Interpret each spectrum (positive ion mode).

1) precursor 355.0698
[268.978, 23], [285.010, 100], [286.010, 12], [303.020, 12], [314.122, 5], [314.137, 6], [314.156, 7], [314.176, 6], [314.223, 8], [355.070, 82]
Reads as siloxane background ion. Confidence 0.95. Observed at 0.5 min.

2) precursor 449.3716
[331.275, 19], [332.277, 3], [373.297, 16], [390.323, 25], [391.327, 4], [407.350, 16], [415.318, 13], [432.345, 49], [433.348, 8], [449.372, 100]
Precursor loses NH3 to 432.345. No formula scored well. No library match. Observed at 4.6 min.

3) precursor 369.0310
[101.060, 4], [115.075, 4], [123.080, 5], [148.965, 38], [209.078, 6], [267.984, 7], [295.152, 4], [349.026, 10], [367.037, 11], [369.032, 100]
Precursor loses HF to 349.026. Low-mass fragments fit 123.080 C8H11O+, 115.075 C6H11O2+, 101.060 C5H9O2+. No formula scored well. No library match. Observed at 4.9 min.

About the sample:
Sample origin: Flavobacterium sp. GV063
Instrument: Q Exactive
Preparation in this study: Culture supernatant dried, extracted with methanol:water 1:1; reverse phase C18 LC-MS/MS on Q Exactive, positive electrospray ionization.
Extract: methanol-water (1:1)
Medium: R2A
Material: culture supernatant
Strain: Flavobacterium sp. GV063
Method: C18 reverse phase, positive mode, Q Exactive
Title: Populus trees 153 microbial isolates
Tags: Populus tree, Plant-microbiome
Repository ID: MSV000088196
